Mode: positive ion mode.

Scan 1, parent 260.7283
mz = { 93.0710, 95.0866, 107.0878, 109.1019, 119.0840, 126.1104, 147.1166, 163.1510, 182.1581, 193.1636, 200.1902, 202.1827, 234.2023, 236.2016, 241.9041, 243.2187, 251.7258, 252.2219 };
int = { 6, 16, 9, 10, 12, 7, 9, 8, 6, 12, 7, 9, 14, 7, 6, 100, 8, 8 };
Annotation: No formula scored well. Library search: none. Observed at 4.1 min.

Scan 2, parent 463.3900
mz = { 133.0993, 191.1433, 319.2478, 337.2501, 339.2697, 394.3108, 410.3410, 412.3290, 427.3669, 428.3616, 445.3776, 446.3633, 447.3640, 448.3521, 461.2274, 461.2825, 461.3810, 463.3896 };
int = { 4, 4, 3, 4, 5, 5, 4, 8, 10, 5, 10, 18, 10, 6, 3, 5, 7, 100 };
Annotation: Best ion formula, uncertain: C28H51N2O3+. Observed at 4.0 min.

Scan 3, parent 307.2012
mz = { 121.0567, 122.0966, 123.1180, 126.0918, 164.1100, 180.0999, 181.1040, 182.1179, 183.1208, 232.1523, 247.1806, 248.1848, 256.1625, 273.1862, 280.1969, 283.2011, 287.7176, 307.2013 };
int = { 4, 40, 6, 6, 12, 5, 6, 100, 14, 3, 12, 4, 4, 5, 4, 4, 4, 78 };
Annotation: Ion C17H27N2O3+, likely [M+H]+ of C17H26N2O3; structure open. Confidence 0.77. Observed at 4.0 min.
Peaks:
m/z 122.0966 C8H12N+ (loss of C9H15NO3)
m/z 123.1180 C9H15+ (loss of C8H12N2O3)
m/z 126.0918 C7H12NO+ (loss of C10H15NO2)
m/z 182.1179 C10H16NO2+ (loss of C7H11NO)
m/z 247.1806 C15H23N2O+ (loss of C2H4O2)
m/z 307.2013 precursor

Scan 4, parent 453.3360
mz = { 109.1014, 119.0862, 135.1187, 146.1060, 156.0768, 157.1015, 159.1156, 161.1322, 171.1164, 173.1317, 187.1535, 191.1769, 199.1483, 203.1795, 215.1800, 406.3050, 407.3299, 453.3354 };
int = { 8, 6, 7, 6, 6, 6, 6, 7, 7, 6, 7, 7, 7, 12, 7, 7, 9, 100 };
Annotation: Best ion formula, uncertain: C30H45O3+. Confidence 0.76. Observed at 4.2 min.
Peaks:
m/z 109.1014 C8H13+
m/z 119.0862 C9H11+
m/z 157.1015 C12H13+
m/z 161.1322 C12H17+
m/z 171.1164 C13H15+
m/z 173.1317 C13H17+
m/z 199.1483 C15H19+
m/z 203.1795 C15H23+
m/z 215.1800 C16H23+
m/z 407.3299 C29H43O+ (loss of CH2O2)
m/z 453.3354 precursor

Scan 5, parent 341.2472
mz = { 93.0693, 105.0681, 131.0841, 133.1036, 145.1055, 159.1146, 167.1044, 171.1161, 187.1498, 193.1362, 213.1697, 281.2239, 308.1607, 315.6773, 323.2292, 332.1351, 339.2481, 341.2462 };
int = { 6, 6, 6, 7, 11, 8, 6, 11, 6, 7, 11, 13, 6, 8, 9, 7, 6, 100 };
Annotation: Composition C23H33O2+; not identified further. Observed at 4.0 min.

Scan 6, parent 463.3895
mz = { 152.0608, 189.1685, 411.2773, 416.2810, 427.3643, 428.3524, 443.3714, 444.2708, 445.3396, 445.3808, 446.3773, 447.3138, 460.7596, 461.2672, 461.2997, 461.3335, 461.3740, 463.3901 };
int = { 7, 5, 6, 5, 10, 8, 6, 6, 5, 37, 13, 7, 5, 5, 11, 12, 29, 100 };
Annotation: Best ion formula, uncertain: C28H51N2O3+. Observed at 4.1 min.

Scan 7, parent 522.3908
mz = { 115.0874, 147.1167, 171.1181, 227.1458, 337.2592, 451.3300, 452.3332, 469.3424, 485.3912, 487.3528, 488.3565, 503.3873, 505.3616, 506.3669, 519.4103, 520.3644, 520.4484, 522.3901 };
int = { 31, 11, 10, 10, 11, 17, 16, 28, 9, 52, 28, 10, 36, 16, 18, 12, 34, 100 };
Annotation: Best ion formula, uncertain: C29H52N3O5+. Likely class: Steroids and steroid derivatives. Confidence 0.87. Observed at 4.1 min.
Peaks:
m/z 115.0874 C5H11N2O+
m/z 147.1167 C11H15+
m/z 171.1181 C13H15+
m/z 469.3424 C29H45N2O3+ (loss of 2 H2O + NH3)
m/z 487.3528 C29H47N2O4+ (loss of H2O + NH3)
m/z 505.3616 C29H49N2O5+ (loss of NH3)
m/z 522.3901 precursor
Structure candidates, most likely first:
C=CC(=O)NCCNC(=O)CCC(C)C1CCC2C3C(O)CC4CC(O)CCC4(C)C3CC(O)C12C as [M+NH4]+ (19%)
CC(CCC(=O)NCCCCNC(N)=O)C1CCC2C3C(O)C(O)C4CC(O)CCC4(C)C3CCC12C as [M+H]+ (7%)
something else (74%)

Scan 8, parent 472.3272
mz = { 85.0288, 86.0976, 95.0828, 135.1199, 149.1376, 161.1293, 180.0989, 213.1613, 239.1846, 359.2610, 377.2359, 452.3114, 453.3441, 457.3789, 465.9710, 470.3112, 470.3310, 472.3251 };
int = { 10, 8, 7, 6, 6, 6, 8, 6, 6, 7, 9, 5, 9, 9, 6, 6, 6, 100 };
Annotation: Best ion formula, uncertain: C25H46NO7+. Observed at 4.1 min.

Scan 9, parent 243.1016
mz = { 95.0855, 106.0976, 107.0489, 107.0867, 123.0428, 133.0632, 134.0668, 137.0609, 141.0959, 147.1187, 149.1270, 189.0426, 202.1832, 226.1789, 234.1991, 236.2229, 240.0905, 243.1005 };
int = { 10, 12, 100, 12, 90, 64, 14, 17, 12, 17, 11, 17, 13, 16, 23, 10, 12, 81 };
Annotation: Ion C15H15O3+, likely [M+H]+ of C15H14O3; structure open. Observed at 4.0 min.

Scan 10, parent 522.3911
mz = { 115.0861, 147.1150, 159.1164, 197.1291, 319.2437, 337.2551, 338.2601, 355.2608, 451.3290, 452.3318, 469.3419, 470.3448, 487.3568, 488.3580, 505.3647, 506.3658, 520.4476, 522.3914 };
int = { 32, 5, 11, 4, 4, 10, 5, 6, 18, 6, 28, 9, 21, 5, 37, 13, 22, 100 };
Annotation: [M+H]+ of C29H51N3O5; a weak lead is CC(CCC(=O)NCCCCNC(N)=O)C1CCC2C3C(O)C(O)C4CC(O)CCC4(C)C3CCC12C or something close to it. Likely class: Steroids and steroid derivatives. Confidence 0.51. Observed at 4.1 min.
Peaks:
m/z 115.0861 C5H11N2O+
m/z 159.1164 C12H15+
m/z 197.1291 C10H17N2O2+
m/z 355.2608 C19H35N2O4+ (loss of C10H17NO)
m/z 451.3290 C26H45NO5+•
m/z 469.3419 C29H45N2O3+ (loss of 2 H2O + NH3)
m/z 487.3568 C29H47N2O4+ (loss of H2O + NH3)
m/z 505.3647 C29H49N2O5+ (loss of NH3)
m/z 522.3914 precursor
Structure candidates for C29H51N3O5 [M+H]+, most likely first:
CC(CCC(=O)NCCCCNC(N)=O)C1CCC2C3C(O)C(O)C4CC(O)CCC4(C)C3CCC12C (39%)
something else (61%)

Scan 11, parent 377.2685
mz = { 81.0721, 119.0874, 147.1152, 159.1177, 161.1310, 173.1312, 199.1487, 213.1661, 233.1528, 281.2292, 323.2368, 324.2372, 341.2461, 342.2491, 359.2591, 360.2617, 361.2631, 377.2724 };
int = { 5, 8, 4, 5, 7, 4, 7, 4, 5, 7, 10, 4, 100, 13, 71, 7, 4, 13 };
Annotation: Composition C23H37O4+; not identified further. A better scan would help confirm this. Confidence 0.93. Observed at 4.0 min.
Peaks:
m/z 159.1177 C12H15+
m/z 199.1487 C15H19+ (loss of C8H18O4)
m/z 233.1528 C15H21O2+ (loss of C8H16O2)
m/z 323.2368 C23H31O+ (loss of 3 H2O)
m/z 341.2461 C23H33O2+ (loss of 2 H2O)
m/z 359.2591 C23H35O3+ (loss of H2O)
m/z 377.2724 precursor

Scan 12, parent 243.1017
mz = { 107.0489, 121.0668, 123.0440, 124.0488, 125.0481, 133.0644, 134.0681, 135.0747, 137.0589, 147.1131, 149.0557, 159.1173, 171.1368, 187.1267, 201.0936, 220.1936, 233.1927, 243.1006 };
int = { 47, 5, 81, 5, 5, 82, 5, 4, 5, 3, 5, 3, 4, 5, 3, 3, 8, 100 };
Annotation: Ion C15H15O3+, likely [M+H]+ of C15H14O3; structure open. A better scan would help confirm this. Confidence 0.81. Observed at 4.0 min.
Peaks:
m/z 107.0489 C7H7O+ (loss of C8H8O2)
m/z 123.0440 C7H7O2+ (loss of C8H8O)
m/z 133.0644 C9H9O+ (loss of C6H6O2)
m/z 137.0589 C8H9O2+ (loss of C7H6O)
m/z 243.1006 precursor
Structure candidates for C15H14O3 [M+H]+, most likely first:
Equol, Oc1ccc(C2COc3cc(O)ccc3C2)cc1 (31%)
3-(3-hydroxyphenyl)-3,4-dihydro-2H-1-benzopyran-7-ol, Oc1cccc(C2COc3cc(O)ccc3C2)c1 (3%)
something else (66%)

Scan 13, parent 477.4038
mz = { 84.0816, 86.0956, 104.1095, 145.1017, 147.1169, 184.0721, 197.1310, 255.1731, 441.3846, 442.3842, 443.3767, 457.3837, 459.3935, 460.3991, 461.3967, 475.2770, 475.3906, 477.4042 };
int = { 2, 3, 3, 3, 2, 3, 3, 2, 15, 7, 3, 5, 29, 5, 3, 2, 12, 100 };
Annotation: Ion C29H53N2O3+, likely [M+H]+ of C29H52N2O3; structure open. Likely class: Steroids and steroid derivatives. Confidence 0.88. Observed at 4.2 min.
Peaks:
m/z 84.0816 C5H10N+
m/z 86.0956 C5H12N+
m/z 145.1017 C11H13+
m/z 147.1169 C11H15+
m/z 255.1731 C18H23O+
m/z 441.3846 C29H49N2O+ (loss of 2 H2O)
m/z 459.3935 C29H51N2O2+ (loss of H2O)
m/z 477.4042 precursor

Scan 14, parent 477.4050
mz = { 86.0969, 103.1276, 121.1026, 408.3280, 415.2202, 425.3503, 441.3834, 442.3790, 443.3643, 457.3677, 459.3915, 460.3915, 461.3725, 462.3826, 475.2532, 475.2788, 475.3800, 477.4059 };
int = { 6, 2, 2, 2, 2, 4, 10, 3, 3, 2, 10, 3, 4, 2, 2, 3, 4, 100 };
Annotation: Best ion formula, uncertain: C29H53N2O3+. Observed at 3.9 min.

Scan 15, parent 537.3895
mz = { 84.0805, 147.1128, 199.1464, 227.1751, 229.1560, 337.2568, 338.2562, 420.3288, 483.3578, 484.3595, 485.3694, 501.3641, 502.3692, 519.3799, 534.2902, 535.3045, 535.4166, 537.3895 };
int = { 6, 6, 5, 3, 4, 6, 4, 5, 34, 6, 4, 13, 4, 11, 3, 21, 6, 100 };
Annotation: [M+H]+ of C30H52N2O6; best candidate, uncertain: Lys-CA, CC(CCC(=O)NC(CCCCN)C(=O)O)C1CCC2C3C(O)CC4CC(O)CCC4(C)C3CC(O)C12C. Likely class: Steroids and steroid derivatives. Confidence 0.51. Observed at 4.2 min.
Peaks:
m/z 84.0805 C5H10N+
m/z 147.1128 C6H15N2O2+
m/z 227.1751 C12H23N2O2+
m/z 229.1560 C11H21N2O3+
m/z 337.2568 C17H37O6+
m/z 338.2562 C16H36NO6+ (loss of C14H17N)
m/z 420.3288 C29H42NO+ (loss of CH11NO5)
m/z 483.3578 C30H47N2O3+ (loss of 3 H2O)
m/z 519.3799 C30H51N2O5+ (loss of H2O)
m/z 537.3895 precursor
Structure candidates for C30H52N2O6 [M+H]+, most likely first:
Lys-CA, CC(CCC(=O)NC(CCCCN)C(=O)O)C1CCC2C3C(O)CC4CC(O)CCC4(C)C3CC(O)C12C (51%)
something else (49%)

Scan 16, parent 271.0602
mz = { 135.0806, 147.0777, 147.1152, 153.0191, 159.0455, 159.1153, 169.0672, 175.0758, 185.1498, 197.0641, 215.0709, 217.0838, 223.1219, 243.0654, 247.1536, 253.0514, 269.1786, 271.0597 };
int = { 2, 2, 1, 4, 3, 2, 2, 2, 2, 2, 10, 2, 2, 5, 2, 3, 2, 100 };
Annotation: Composition C15H11O5+; not identified further. Observed at 4.0 min.

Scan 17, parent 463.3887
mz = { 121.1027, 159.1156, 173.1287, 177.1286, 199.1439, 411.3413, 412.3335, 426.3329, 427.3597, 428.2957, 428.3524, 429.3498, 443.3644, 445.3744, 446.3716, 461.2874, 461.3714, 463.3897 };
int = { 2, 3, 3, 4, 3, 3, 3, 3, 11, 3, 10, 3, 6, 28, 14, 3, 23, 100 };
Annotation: Best ion formula, uncertain: C28H51N2O3+. Observed at 4.1 min.

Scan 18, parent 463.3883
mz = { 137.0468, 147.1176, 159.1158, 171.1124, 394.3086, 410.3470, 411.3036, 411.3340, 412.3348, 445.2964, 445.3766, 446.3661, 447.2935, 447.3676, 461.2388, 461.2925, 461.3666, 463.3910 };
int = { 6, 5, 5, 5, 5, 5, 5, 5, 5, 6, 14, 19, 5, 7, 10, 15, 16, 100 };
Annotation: Best ion formula, uncertain: C28H51N2O3+. Observed at 4.1 min.

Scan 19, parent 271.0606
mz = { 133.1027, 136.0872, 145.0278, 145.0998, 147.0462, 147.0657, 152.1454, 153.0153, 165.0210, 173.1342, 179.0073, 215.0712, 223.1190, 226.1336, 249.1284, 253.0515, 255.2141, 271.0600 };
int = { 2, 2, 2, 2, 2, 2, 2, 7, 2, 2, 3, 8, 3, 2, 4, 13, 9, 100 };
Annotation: Composition C15H11O5+; not identified further. Observed at 4.0 min.

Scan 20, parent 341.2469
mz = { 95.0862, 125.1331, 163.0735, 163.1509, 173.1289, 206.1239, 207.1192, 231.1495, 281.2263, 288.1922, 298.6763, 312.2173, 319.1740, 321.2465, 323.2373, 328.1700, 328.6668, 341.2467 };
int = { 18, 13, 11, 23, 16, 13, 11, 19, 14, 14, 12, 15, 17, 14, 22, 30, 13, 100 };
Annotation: Best ion formula, uncertain: C23H33O2+. Much of the strong signal is not assigned to this ion. Observed at 4.0 min.

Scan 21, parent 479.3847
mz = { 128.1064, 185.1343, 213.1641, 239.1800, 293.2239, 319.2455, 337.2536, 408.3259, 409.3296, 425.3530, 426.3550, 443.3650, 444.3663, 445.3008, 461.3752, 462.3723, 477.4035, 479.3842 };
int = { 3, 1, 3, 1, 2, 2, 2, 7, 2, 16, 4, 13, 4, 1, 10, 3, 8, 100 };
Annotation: [M+H]+ of C28H50N2O4; probably Putrescine-CA, CC(CCC(=O)NCCCCN)C1CCC2C3C(O)CC4CC(O)CCC4(C)C3CC(O)C12C or a near isomer. Likely class: Steroids and steroid derivatives. Confidence 0.86. Observed at 4.1 min.
Peaks:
m/z 128.1064 C7H14NO+
m/z 185.1343 C14H17+
m/z 213.1641 C16H21+
m/z 239.1800 C18H23+
m/z 293.2239 C17H29N2O2+ (loss of C11H22O2)
m/z 408.3259 C28H42NO+ (loss of H9NO3)
m/z 425.3530 C28H45N2O+ (loss of 3 H2O)
m/z 443.3650 C28H47N2O2+ (loss of 2 H2O)
m/z 461.3752 C28H49N2O3+ (loss of H2O)
m/z 479.3842 precursor
Structure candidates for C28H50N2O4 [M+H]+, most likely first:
Putrescine-CA, CC(CCC(=O)NCCCCN)C1CCC2C3C(O)CC4CC(O)CCC4(C)C3CC(O)C12C (47%)
CC(CCC(=O)NCCCCN)C1CCC2C3C(O)C(O)C4CC(O)CCC4(C)C3CCC12C (in silico) (3%)
something else (50%)

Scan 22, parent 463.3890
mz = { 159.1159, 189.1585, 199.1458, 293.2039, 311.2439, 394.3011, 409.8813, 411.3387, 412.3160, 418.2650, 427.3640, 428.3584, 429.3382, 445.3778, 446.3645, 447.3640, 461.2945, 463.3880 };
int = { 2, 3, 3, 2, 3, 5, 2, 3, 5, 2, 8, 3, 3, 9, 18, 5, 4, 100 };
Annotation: Best ion formula, uncertain: C28H51N2O3+. Observed at 4.0 min.

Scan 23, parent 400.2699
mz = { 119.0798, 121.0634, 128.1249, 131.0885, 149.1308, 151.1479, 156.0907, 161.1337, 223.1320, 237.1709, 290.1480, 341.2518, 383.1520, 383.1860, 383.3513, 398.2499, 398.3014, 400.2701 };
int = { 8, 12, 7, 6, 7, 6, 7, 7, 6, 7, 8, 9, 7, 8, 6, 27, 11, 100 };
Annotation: Best ion formula, uncertain: C21H38NO6+. A better scan would help confirm this. Observed at 4.0 min.

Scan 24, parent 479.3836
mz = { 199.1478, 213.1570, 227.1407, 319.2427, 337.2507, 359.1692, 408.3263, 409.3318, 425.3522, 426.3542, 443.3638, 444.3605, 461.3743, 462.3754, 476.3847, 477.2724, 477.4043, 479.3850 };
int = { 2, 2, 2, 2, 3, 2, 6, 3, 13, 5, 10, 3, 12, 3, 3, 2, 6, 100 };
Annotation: [M+H]+ of C28H50N2O4; probably Putrescine-CA, CC(CCC(=O)NCCCCN)C1CCC2C3C(O)CC4CC(O)CCC4(C)C3CC(O)C12C or a near isomer. Likely class: Steroids and steroid derivatives. Confidence 0.86. Observed at 4.1 min.
Peaks:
m/z 199.1478 C15H19+
m/z 227.1407 C11H19N2O3+
m/z 337.2507 C19H33N2O3+ (loss of C9H18O)
m/z 408.3263 C28H42NO+ (loss of H9NO3)
m/z 425.3522 C28H45N2O+ (loss of 3 H2O)
m/z 443.3638 C28H47N2O2+ (loss of 2 H2O)
m/z 461.3743 C28H49N2O3+ (loss of H2O)
m/z 479.3850 precursor
Structure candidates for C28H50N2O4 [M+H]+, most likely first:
Putrescine-CA, CC(CCC(=O)NCCCCN)C1CCC2C3C(O)CC4CC(O)CCC4(C)C3CC(O)C12C (46%)
CC(CCC(=O)NCCCCN)C1CCC2C3C(O)C(O)C4CC(O)CCC4(C)C3CCC12C (in silico) (3%)
something else (51%)

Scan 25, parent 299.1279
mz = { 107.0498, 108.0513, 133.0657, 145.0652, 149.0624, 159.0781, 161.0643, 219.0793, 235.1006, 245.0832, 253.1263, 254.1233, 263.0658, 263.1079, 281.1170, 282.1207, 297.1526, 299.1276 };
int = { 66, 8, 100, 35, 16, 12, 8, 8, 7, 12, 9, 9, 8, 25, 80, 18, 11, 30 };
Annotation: [M+H]+ of C18H18O4; best candidate, uncertain: Enterolactone, O=C1OCC(Cc2cccc(O)c2)C1Cc1cccc(O)c1. Likely class: Furanoid lignans. Confidence 0.57. Observed at 4.1 min.
Peaks:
m/z 107.0498 C7H7O+ (loss of C11H12O3)
m/z 133.0657 C9H9O+ (loss of C9H10O3)
m/z 145.0652 C10H9O+ (loss of C8H10O3)
m/z 219.0793 C16H11O+ (loss of C2H8O3)
m/z 245.0832 C14H13O4+ (loss of C4H6)
m/z 263.1079 C18H15O2+ (loss of 2 H2O)
m/z 281.1170 C18H17O3+ (loss of H2O)
m/z 299.1276 precursor
Structure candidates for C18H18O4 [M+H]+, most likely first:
Enterolactone, O=C1OCC(Cc2cccc(O)c2)C1Cc1cccc(O)c1 (57%)
3,4-bis[(4-hydroxyphenyl)methyl]oxolan-2-one, O=C1OCC(Cc2ccc(O)cc2)C1Cc1ccc(O)cc1 (5%)
something else (38%)

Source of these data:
Organism or sample type: Mus musculus
Instrument: maXis
Treatment: poly I:C, Streptococcus
Material: cecum
Title: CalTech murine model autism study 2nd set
